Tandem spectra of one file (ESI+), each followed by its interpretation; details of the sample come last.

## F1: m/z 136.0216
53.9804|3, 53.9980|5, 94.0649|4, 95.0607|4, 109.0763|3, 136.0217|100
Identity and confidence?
Ion formula probably C7H6NS+. Eluted at 7.7 min.

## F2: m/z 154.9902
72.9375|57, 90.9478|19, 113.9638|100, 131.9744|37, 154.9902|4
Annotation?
Likely inorganic or metal-containing ion. Eluted at 7.8 min.

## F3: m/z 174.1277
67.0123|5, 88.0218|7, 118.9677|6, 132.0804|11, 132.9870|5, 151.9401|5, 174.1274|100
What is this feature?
Ion C12H16N+, likely [M+H]+ of C12H15N; structure open. Eluted at 7.9 min.

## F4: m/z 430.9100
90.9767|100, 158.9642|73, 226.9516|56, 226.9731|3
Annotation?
Likely inorganic or metal-containing ion. Eluted at 8.0 min.

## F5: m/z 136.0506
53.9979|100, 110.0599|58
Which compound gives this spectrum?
Ion C6H6N3O+, likely [M+H]+ of C6H5N3O; structure open. This scan alone may not settle the call. Eluted at 8.0 min.
Structure candidates for C6H5N3O [M+H]+, most likely first: 0.08 5H-pyrano[2,3-d]imidazol-2-imine, N=C1N=C2C=CCOC2=N1; 0.03 1-cyano-N-(1H-pyrrol-2-yl)formamide, N#CC(=O)Nc1ccc[nH]1; 0.89 none of these
Fragment ions: m/z 53.9979 C2NO+ (loss of C4H6N2)

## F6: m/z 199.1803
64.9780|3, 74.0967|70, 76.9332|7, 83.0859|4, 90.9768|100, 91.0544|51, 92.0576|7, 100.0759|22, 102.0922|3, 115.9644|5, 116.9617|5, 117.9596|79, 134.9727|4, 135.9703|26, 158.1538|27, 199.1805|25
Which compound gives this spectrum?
Ion formula probably C11H23N2O+. Some main peaks are unassigned, so the spectrum may be mixed. Eluted at 8.0 min.

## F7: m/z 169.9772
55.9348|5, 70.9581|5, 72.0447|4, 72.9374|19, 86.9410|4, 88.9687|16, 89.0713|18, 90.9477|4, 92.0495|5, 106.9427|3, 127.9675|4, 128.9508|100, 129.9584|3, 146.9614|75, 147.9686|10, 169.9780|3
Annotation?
Likely inorganic or metal-containing ion. Eluted at 8.1 min.

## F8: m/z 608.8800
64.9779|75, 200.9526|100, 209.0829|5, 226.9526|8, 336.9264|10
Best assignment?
Likely inorganic or metal-containing ion. Eluted at 8.1 min.

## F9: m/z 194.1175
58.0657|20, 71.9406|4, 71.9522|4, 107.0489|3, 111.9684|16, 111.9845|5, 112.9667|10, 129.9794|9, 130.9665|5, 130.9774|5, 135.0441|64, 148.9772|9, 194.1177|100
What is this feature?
Ion C11H16NO2+, likely [M]+ of C11H16NO2; structure open. Eluted at 8.1 min.
Structure candidates for C11H16NO2 [M]+, most likely first: 0.53 (4-carboxyphenyl)methyl-trimethylazanium, C[N+](C)(C)Cc1ccc(C(=O)O)cc1; 0.47 none of these
Fragment ions: m/z 194.1177 C11H16NO2+ precursor; m/z 135.0441 C8H7O2+ (loss of C3H9N); m/z 107.0489 C7H7O+ (loss of C4H9NO); m/z 58.0657 C3H8N+ (loss of C8H8O2)

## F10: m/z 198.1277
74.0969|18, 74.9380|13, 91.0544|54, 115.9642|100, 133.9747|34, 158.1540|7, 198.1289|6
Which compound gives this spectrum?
Composition C14H16N+; not identified further. Some main peaks are unassigned, so the spectrum may be mixed. Eluted at 8.2 min.

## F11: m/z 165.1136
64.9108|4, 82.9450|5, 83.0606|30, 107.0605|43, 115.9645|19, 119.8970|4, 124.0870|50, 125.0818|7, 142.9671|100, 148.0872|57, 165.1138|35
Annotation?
Ion formula probably C8H13N4+. Eluted at 8.2 min.
Fragment ions: m/z 165.1138 C8H13N4+ precursor; m/z 148.0872 C8H10N3+ (loss of NH3); m/z 125.0818 C5H9N4+ (loss of C3H4); m/z 124.0870 C6H10N3+ (loss of C2H3N); m/z 107.0605 C6H7N2+ (loss of C2H6N2); m/z 83.0606 C4H7N2+ (loss of C4H6N2)

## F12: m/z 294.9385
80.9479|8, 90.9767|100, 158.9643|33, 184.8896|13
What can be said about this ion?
Likely inorganic or metal-containing ion. Eluted at 8.3 min.

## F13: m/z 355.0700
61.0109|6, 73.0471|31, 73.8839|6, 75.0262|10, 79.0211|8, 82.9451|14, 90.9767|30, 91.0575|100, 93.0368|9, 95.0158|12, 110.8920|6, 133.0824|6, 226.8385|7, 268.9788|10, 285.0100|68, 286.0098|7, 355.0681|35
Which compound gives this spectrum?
Likely siloxane background ion. Eluted at 8.3 min.

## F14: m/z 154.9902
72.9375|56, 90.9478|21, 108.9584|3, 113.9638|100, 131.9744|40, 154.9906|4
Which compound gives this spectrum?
Likely inorganic or metal-containing ion. Eluted at 8.3 min.

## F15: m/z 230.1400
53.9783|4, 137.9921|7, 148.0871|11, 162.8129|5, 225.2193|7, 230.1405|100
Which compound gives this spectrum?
Composition C12H16N5+; not identified further. This scan alone may not settle the call. Eluted at 8.4 min.

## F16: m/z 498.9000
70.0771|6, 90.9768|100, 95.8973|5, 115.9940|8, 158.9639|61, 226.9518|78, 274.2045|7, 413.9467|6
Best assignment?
Reads as salt cluster ion (C7H3O10F6Na6+). Eluted at 8.4 min.

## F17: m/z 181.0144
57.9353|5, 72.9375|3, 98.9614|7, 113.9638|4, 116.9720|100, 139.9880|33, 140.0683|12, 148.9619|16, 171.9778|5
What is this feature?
Likely inorganic or metal-containing ion. Eluted at 8.4 min.

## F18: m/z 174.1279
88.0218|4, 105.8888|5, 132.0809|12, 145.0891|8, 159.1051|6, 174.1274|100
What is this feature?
Tentatively 2,2,4-Trimethyl-1,2-dihydroquinoline, CC1=CC(C)(C)Nc2ccccc21 or a related isomer (C12H15N, [M+H]+). Eluted at 8.4 min.
Structure candidates for C12H15N [M+H]+, most likely first: 0.49 2,2,4-Trimethyl-1,2-dihydroquinoline, CC1=CC(C)(C)Nc2ccccc21; 0.04 6-(3-methylphenyl)-2,3,4,5-tetrahydropyridine, Cc1cccc(C2=NCCCC2)c1; 0.47 none of these
Fragment ions: m/z 174.1274 C12H16N+ precursor; m/z 159.1051 C11H13N+•; m/z 145.0891 C10H11N+•; m/z 132.0809 C9H10N+ (loss of C3H6)

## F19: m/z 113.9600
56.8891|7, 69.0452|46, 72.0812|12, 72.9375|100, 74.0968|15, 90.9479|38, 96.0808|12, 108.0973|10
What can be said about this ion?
Likely inorganic or metal-containing ion. Eluted at 8.5 min.

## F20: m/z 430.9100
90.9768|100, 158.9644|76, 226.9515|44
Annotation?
Likely inorganic or metal-containing ion. Eluted at 8.5 min.

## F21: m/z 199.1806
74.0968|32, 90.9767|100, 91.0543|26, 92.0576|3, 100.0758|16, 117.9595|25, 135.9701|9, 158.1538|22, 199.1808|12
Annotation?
Ion formula probably C11H23N2O+. Some main peaks are unassigned, so the spectrum may be mixed. Eluted at 8.6 min.

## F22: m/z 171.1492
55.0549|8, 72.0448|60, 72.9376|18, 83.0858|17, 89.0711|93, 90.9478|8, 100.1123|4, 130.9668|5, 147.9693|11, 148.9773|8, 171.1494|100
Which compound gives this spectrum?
[M+H]+ of C9H18N2O; best candidate, uncertain: 3-Cyclohexyl-1,1-dimethylurea, CN(C)C(=O)NC1CCCCC1. Eluted at 8.6 min.
Structure candidates for C9H18N2O [M+H]+, most likely first: 0.58 3-Cyclohexyl-1,1-dimethylurea, CN(C)C(=O)NC1CCCCC1; 0.42 none of these
Fragment ions: m/z 171.1494 C9H19N2O+ precursor; m/z 100.1123 C6H14N+ (loss of C3H5NO); m/z 89.0711 C3H9N2O+ (loss of C6H10); m/z 83.0858 C6H11+ (loss of C3H8N2O); m/z 72.0448 C3H6NO+ (loss of C6H13N); m/z 55.0549 C4H7+ (loss of C5H12N2O)

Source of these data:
Instrument: Q Exactive
Run type: blank
Project: ONR Primary - Rat - fecal
